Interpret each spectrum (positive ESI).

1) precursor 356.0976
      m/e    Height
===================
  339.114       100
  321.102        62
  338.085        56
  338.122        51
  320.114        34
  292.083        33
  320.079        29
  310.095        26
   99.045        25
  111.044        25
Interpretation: Neutral losses: 2 H2O to 320.079, CH2O2 + H2O to 292.083. Low-mass fragments fit 111.044 C6H7O2+, 99.045 C5H7O2+. Formula: undetermined. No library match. tR 66 s.

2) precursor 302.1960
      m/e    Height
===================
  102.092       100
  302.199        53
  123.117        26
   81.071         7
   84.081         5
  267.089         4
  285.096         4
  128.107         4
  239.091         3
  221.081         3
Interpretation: Formula candidates: C15H28NO5+ (score 0.79, explains 63%). If right, neutral C15H27NO5, [M+H]+. Under C15H28NO5+: peaks explained: 123.117 C9H15+, 102.092 C5H12NO+, 84.081 C5H10N+, 81.071 C6H9+. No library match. tR 142 s.

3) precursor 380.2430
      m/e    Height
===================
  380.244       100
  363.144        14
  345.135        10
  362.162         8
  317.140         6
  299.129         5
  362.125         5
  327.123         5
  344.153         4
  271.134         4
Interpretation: Best ion formula, uncertain: C21H34NO5+. The call may need more than this one scan. tR 270 s.

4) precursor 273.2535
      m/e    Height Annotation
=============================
  273.254       100 C15H33N2O2+ (precursor)
  102.092        73 C5H12NO+
  172.170        48 C10H22NO+
   84.081        18 C5H10N+
  227.144         8
  135.117         8 C10H15+
  202.123         7
  255.243         7
  157.101         7
  227.107         7
Interpretation: Best ion formula, uncertain: C15H33N2O2+. tR 389 s.

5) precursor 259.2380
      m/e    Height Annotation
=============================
  198.185       100 C12H24NO+ loss of C2H7NO
  259.239        19 C14H31N2O2+ (precursor)
  242.212        12 C14H28NO2+ loss of NH3
  213.128         9
  157.101         8
  241.121         8
  199.112         7
  185.132         6
  171.117         5
  213.091         5
Interpretation: Likely formula C14H30N2O2 ([M+H]+, ion C14H31N2O2+). tR 414 s.

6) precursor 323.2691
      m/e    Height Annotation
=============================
  323.269       100 C19H35N2O2+ (precursor)
  152.107        53 C9H14NO+
  184.170        14 C11H22NO+
  305.174         5
  305.138         4
  259.133         4
  231.138         4
  287.164         4
  259.169         4
  217.122         3
Interpretation: Best ion formula, uncertain: C19H35N2O2+. tR 418 s.

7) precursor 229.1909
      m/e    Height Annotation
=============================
  212.164       100 C12H22NO2+ loss of NH3
  201.196        77 C11H25N2O+ loss of CO
  170.154        65 C10H20NO+ loss of C2H5NO
  130.159        35 C8H20N+ loss of C4H5NO2
  184.170        31 C11H22NO+ loss of CH3NO
  229.191         9 C12H25N2O2+ (precursor)
  172.169         7 C10H22NO+ loss of C2H3NO
  100.040         7 C4H6NO2+
  142.159         7 C9H20N+ loss of C3H5NO2
  183.117         3
Interpretation: Likely formula C12H24N2O2 ([M+H]+, ion C12H25N2O2+). tR 425 s.

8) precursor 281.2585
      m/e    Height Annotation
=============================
  281.259       100 C17H33N2O+ (precursor)
  110.097        74 C7H12N+
  184.170        15 C11H22NO+ loss of C6H11N
  235.131         3
  263.127         3
  175.112         3
  217.123         2
  133.101         2
  263.164         2
  221.116         2
Interpretation: Likely formula C17H32N2O ([M+H]+, ion C17H33N2O+). tR 428 s.

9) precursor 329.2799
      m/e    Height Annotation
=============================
  142.159       100 C9H20N+
  170.154        89 C10H20NO+
  128.143        35 C8H18N+
  111.117         6  C8H15+
  188.164         5 C10H22NO2+
  146.154         5 C8H20NO+
  311.305         4
  214.180         3
  200.164         2
Interpretation: Likely formula C18H36N2O3 ([M+H]+, ion C18H37N2O3+). tR 429 s.
Possible structures for C18H36N2O3 [M+H]+ (probability): CCCCN(CC)C(=O)COCC(=O)N(CCCC)CCCC (in silico), p=11%; other, p=89%

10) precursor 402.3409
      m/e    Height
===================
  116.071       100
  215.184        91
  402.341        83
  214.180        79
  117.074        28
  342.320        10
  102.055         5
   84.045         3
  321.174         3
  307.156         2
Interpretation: Likely formula C22H44N2O4 ([M+H]+, ion C22H45N2O4+). What was isolated is the M+1 isotope of that ion. tR 440 s.

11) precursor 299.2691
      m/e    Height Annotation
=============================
  128.107       100 C7H14NO+
  299.269        60 C17H35N2O2+ (precursor)
  142.159        25 C9H20N+
  116.107        20 C6H14NO+
  263.126        10
  172.170        10 C10H22NO+
  217.122         9
  175.112         8
  253.121         7
  253.161         6
Interpretation: Best ion formula, uncertain: C17H35N2O2+. tR 444 s.

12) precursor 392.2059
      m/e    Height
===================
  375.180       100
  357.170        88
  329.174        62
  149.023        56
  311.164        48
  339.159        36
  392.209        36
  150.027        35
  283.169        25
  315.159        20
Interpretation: Likely formula C21H26O6 ([M+NH4]+, ion C21H30NO6+). tR 450 s.

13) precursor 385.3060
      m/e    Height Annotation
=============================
  214.180       100 C12H24NO2+
  116.071        45 C5H10NO2+
  353.280        20
   98.097        10 C6H12N+
  309.290         7
  212.164         4 C12H22NO2+
  140.107         3
  154.123         3
  102.055         2
Interpretation: Best ion formula, uncertain: C21H41N2O4+. tR 464 s.

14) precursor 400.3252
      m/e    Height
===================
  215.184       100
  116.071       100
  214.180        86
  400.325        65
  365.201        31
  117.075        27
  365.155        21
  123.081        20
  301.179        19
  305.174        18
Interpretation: Low-mass fragments fit 123.081 C8H11O+, 116.071 C5H10NO2+. Formula candidates: C23H46NO2S+ (score 0.21, explains 45%). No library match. tR 480 s.

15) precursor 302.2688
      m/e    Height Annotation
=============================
  302.269       100 C17H36NO3+ (precursor)
  142.159        71 C9H20N+
   87.045        30 C4H7O2+
  284.169         6
  242.125         4
  284.132         4
  202.180         4 C11H24NO2+
  161.117         4 C8H17O3+
  109.102         3  C8H13+
  119.085         3  C9H11+
Interpretation: Best ion formula, uncertain: C17H36NO3+. Likely class: Carboxylic acids and derivatives. tR 489 s.

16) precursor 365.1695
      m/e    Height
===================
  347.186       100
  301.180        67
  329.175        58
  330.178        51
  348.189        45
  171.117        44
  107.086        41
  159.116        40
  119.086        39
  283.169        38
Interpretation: Low-mass fragments fit 119.086 C9H11+, 107.086 C8H11+. Formula: undetermined. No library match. tR 493 s.

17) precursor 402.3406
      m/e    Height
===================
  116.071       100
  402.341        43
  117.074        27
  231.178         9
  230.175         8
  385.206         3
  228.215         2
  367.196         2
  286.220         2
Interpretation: Low-mass fragments fit 116.071 C5H10NO2+. Formula candidates: C23H48NO2S+ (score 0.34, explains 61%). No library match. tR 515 s.

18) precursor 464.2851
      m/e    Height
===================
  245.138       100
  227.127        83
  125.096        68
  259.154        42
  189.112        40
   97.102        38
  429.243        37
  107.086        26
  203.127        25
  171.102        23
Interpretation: Likely formula C22H38O9 ([M+NH4]+, ion C22H42NO9+). tR 554 s.

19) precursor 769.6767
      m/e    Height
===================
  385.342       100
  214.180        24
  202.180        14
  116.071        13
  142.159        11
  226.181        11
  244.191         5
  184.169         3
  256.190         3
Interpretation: The ion at 385.342 would be the monomer if this is a proton-bound dimer. Low-mass fragments fit 142.159 C9H20N+, 116.071 C5H10NO2+. Formula: undetermined. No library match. tR 563 s.

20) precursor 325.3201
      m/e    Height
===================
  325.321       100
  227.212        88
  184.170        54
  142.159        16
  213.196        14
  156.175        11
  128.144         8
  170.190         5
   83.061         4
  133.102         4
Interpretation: Low-mass fragments fit 156.175 C10H22N+, 142.159 C9H20N+, 128.144 C8H18N+. Formula: undetermined. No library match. tR 564 s.

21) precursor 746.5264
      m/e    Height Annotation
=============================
  131.070       100 C6H11O3+
  103.076        14 C5H11O2+
  117.091        11 C6H13O2+
  175.133         4
  189.112         3
Interpretation: Likely formula C36H72O14 ([M+NH4]+, ion C36H76NO14+). tR 590 s.
Possible structures for C36H72O14 [M+NH4]+ (probability): CC(O)COC(C)COC(C)COC(C)COC(C)COC(C)COC(C)COC(C)COC(C)COC(C)COC(C)COC(C)C(=O)O (in silico), p=10%; CC(O)COC(C)COC(C)COC(C)COC(C)COC(C)COC(C)COC(C)COC(C)COC(C)COC(C)COCCC(=O)O, p=5%; other, p=85%

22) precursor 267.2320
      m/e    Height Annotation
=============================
  235.169       100
  179.143        81 C12H19O+ loss of C5H12O
  249.221        75 C17H29O+ loss of H2O
  123.081        57 C8H11O+
  267.232        51 C17H31O2+ (precursor)
   95.086        36  C7H11+
  151.112        25 C10H15O+
  231.138        23
   81.071        22   C6H9+
  125.096        19 C8H13O+
Interpretation: The ion is C17H31O2+. tR 592 s.

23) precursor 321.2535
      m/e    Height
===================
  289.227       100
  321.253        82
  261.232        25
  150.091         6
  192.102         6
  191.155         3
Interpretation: Likely formula C19H32N2O2 ([M+H]+, ion C19H33N2O2+). tR 597 s.

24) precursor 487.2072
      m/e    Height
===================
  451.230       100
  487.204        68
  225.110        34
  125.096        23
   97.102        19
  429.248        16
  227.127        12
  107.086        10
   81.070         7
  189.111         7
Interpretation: Low-mass fragments fit 125.096 C8H13O+, 107.086 C8H11+, 97.102 C7H13+, 81.070 C6H9+. Formula: undetermined. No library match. tR 609 s.

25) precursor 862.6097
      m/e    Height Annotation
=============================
  131.070       100 C6H11O3+
  103.076        15 C5H11O2+
  184.073        11 C9H12O4+•
  117.091        10 C6H13O2+
  552.726         5
  173.034         5
  532.441         5
  462.162         5
  369.924         5
  690.018         5
Interpretation: Best ion formula, uncertain: C42H88NO16+. tR 616 s.
Possible structures for C42H84O16 [M+NH4]+ (probability): CC(O)COC(C)COC(C)COC(C)COC(C)COC(C)COC(C)COC(C)COC(C)COC(C)COC(C)COC(C)COC(C)COC(C)C(=O)O (in silico), p=8%; CC(O)COC(C)COC(C)COC(C)COC(C)COC(C)COC(C)COC(C)COC(C)COC(C)COC(C)COC(C)COC(C)COCCC(=O)O, p=5%; other, p=87%

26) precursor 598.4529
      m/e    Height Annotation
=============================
  157.122       100 C9H17O2+
   99.081        38 C6H11O+
  115.076        29 C6H11O2+
   81.070        19   C6H9+
   97.065        14  C6H9O+
  101.097        13 C6H13O+
  107.086        12  C8H11+
  117.092        11 C6H13O2+
  109.101        10  C8H13+
   93.070         8   C7H9+
Interpretation: Likely formula C30H60O10 ([M+NH4]+, ion C30H64NO10+). tR 616 s.
Possible structures for C30H60O10 [M+NH4]+ (probability): C=CCOCC(C)OCC(C)OCC(C)OCC(C)OCC(C)OCC(C)OCC(C)OCC(C)OCC(C)O (in silico), p=9%; 1,5,9,13,17,21,25,29,33,37-decaoxacyclotetracontane, C1COCCCOCCCOCCCOCCCOCCCOCCCOCCCOCCCOCCCOC1, p=5%; C=CCOC(C)COC(C)COC(C)COC(C)COC(C)COC(C)COC(C)COC(C)COC(C)CO (in silico), p=3%; other, p=83%

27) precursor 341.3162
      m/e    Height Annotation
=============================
  313.321       100
  212.164        89 C12H22NO2+
  172.169        48 C10H22NO+
  170.154        41 C10H20NO+
  142.159        40 C9H20N+
  341.316        12 C20H41N2O2+ (precursor)
  184.170         5 C11H22NO+
Interpretation: Likely formula C20H40N2O2 ([M+H]+, ion C20H41N2O2+). tR 628 s.

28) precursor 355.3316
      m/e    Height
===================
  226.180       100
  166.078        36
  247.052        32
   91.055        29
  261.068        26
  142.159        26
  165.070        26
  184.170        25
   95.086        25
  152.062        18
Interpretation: Low-mass fragments fit 95.086 C7H11+, 91.055 C7H7+. Formula: undetermined. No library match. tR 634 s.

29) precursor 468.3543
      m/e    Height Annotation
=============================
   89.060       100 C4H9O2+
  133.086        66 C6H13O3+
  283.175        58 C12H27O7+
  177.112        18 C8H17O4+
  195.123         4 C8H19O5+
  239.149         4 C10H23O6+
   85.102         2
   87.045         2
Interpretation: Likely formula C23H46O8 ([M+NH4]+, ion C23H50NO8+). tR 636 s.
Possible structures for C23H46O8 [M+NH4]+ (probability): CCCCCCCCCCOCCOCCOCCOCCOCCOCC(=O)OC, p=16%; other, p=84%

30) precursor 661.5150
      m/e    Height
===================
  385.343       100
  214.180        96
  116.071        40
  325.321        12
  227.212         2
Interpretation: Formula candidates: C39H69N2O6+ (score 0.53, explains 97%). Under C39H69N2O6+: peaks explained: 385.343 C22H45N2O3+, 325.321 C20H41N2O+, 214.180 C12H24NO2+, 116.071 C5H10NO2+. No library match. tR 652 s.

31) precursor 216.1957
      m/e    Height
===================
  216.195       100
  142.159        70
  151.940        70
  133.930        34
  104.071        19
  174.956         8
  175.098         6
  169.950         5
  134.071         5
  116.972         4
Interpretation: The ion is C12H26NO2+. This scan alone may not settle the call. tR 784 s.

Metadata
Source given for the study: environmental samples
Mass spectrometer: Q Exactive
Preparation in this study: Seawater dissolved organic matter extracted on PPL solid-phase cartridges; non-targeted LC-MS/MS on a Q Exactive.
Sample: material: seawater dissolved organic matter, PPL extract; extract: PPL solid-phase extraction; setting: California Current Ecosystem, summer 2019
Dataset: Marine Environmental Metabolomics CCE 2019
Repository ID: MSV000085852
